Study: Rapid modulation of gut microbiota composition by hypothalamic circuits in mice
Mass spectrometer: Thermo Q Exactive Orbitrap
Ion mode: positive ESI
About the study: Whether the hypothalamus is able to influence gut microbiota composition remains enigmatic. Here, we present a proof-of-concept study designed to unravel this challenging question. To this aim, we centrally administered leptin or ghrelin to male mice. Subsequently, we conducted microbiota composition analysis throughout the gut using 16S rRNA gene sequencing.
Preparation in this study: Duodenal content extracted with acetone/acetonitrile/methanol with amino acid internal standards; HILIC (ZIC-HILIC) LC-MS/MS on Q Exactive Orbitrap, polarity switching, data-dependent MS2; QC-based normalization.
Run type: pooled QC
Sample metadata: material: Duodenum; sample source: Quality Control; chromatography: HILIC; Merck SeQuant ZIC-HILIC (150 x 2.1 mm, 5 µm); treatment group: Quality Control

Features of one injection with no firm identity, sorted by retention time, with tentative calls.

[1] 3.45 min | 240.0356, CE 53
**Other peaks [below 20%]** 58.9954 [C2H3S+ (loss of C5H11NO4S)], 61.0109 [C2H5S+ (loss of C5H9NO4S)], 89.0386 [C7H5+ (loss of H9NO4S2)], 92.0033, 107.0493 [C7H7O+ (loss of H7NO3S2)], 115.0544, 116.0622, 128.0620, 129.0700, 154.0236, 165.0284, 176.0378 [C6H10NO3S+ (loss of CH4OS)], 181.0589, 209.0539, 222.0861
**Main peaks [above 20% of base peak]** 88.0216 [C3H6NS+ (loss of C4H8O4S)], 127.0124, 134.0271 [C4H8NO2S+ (loss of C3H6O2S)]
Assignment: Tentative composition C7H14NO4S2+. Estimated probability 0.59. The spectrum may be mixed.
Candidates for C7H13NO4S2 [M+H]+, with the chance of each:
  CC(=O)NC(CSC[S+](C)[O-])C(=O)O (in silico): 0.15
  not listed: 0.85

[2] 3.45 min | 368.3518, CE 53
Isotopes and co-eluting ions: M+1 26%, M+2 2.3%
**Other peaks [below 20%]** 53.0025 [C3HO+], 53.0389 [C4H5+], 57.0702 [C4H9+], 67.0545 [C5H7+], 73.0287 [C3H5O2+], 79.0544 [C6H7+], 81.0698 [C6H9+], 83.0856 [C6H11+], 93.0702 [C7H9+], 95.0855 [C7H11+], 97.1013 [C7H13+], 99.0440 [C5H7O2+], 107.0856 [C8H11+], 109.1013 [C8H13+]
**Main peaks [above 20% of base peak]** 55.0546 [C4H7+], 69.0701 [C5H9+], 309.2786 [C20H37O2+ (loss of C3H9N)], 368.3524 [precursor]
Assignment: Tentatively the lipid FA 18:1 ester of choline (C23H46NO2, [M]+). Estimated probability 0.62.

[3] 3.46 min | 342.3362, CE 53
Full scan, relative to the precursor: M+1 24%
**Other peaks [below 20%]** 55.0546 [C4H7+], 67.0542 [C5H7+], 69.0700 [C5H9+], 71.0856 [C5H11+], 81.0698 [C6H9+], 83.0856 [C6H11+], 85.1011 [C6H13+], 92.0001, 95.0854 [C7H11+]
**Main peaks [above 20% of base peak]** 57.0702 [C4H9+], 283.2631 [C18H35O2+ (loss of C3H9N)], 342.3365 [precursor]
Assignment: Likely hexadecanoylcholine, CCCCCCCCCCCCCCCC(=O)OCC[N+](C)(C)C or a close isomer (C21H44NO2, [M]+). Class: Organonitrogen compounds. Estimated probability 0.71.
Candidates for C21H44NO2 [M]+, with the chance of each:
  hexadecanoylcholine, CCCCCCCCCCCCCCCC(=O)OCC[N+](C)(C)C: 0.71
  not listed: 0.29
